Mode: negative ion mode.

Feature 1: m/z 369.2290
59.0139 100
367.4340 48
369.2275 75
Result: Tentative composition C20H33O6-. A better scan would help confirm this. The spectrum may be mixed. Observed at 11.8 min. CE 40.
Chance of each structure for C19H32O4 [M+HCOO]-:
- 1-Acetoxy-2-hydroxy-16-heptadecyn-4-one, C#CCCCCCCCCCCCC(=O)CC(O)COC(C)=O, p=0.26
- other, p=0.74

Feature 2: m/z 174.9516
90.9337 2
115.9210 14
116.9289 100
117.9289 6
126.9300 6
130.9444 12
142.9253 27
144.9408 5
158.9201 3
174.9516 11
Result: Likely inorganic or metal-containing ion. Observed at 11.9 min. CE 40.

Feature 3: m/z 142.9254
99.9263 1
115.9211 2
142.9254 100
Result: Tentative composition C3BrN2-. Observed at 11.9 min. CE 40.

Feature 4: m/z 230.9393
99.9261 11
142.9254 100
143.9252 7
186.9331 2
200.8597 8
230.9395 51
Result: Likely inorganic or metal-containing ion. Observed at 11.9 min. CE 40.

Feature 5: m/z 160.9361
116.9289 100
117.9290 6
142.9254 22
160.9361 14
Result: Likely inorganic or metal-containing ion. Observed at 11.9 min. CE 40.

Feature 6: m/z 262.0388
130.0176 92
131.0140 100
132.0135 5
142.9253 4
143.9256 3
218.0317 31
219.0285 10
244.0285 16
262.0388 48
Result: Likely metal adduct ion. Observed at 11.9 min. CE 40.

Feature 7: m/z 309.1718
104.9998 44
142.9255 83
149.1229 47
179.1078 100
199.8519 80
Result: Tentative composition C17H25O5-. Much of the strong signal is not assigned to this ion. The spectrum may be mixed. Observed at 11.9 min. CE 40.

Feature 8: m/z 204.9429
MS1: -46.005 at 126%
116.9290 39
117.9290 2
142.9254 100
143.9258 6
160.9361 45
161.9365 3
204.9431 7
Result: Likely inorganic or metal-containing ion. Observed at 11.9 min. CE 40.

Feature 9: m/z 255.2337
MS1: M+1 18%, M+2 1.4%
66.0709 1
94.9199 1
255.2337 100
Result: Ion formula C16H31O2-; adduct and structure open. A better scan would help confirm this. Observed at 11.9 min. CE 40.

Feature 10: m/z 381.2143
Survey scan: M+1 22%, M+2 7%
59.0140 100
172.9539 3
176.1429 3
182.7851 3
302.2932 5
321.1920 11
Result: Neutral losses: C2H4O2 to 321.1920. Tentative composition C17H33O9-. A better scan would help confirm this. Observed at 11.9 min. CE 40.

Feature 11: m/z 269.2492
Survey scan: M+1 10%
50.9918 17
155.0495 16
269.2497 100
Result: Ion formula C17H33O2-; adduct and structure open. A better scan would help confirm this. Observed at 11.9 min. CE 40.

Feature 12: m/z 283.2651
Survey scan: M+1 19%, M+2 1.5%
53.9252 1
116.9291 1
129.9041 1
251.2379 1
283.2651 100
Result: Neutral losses: CH4O to 251.2379. Ion formula C18H35O2-; adduct and structure open. Observed at 11.9 min. CE 40.

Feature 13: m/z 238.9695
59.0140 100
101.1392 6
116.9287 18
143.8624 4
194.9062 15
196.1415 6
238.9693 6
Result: Formula candidates: C9H4ClN2O2S- (score 0.11, explains 40%). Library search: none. Observed at 12.0 min. CE 40.

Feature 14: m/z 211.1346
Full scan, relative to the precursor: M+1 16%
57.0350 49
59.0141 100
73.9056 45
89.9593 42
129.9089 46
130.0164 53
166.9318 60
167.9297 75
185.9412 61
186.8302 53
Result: Tentative composition C12H19O3-. Much of the strong signal is not assigned to this ion. Observed at 12.0 min. CE 40.

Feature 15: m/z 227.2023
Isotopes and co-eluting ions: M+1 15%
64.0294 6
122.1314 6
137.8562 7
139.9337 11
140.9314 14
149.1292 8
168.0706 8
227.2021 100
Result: Ion C14H27O2-, likely [M-H]- of C14H28O2; structure open. Observed at 12.0 min. CE 40.

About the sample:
Organism: Mus musculus
Acquired on: Thermo Q Exactive HF hybrid Orbitrap
Preparation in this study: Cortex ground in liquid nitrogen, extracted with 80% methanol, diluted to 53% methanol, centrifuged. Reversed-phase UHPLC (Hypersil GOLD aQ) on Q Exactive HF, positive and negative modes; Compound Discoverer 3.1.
Strain: C57 (wild-type control for Shank3b)
Genotype: wild type
Material: anterior cingulate cortex
This injection: treatment: WT; sample source: Anterior Cingulate Cortex
Data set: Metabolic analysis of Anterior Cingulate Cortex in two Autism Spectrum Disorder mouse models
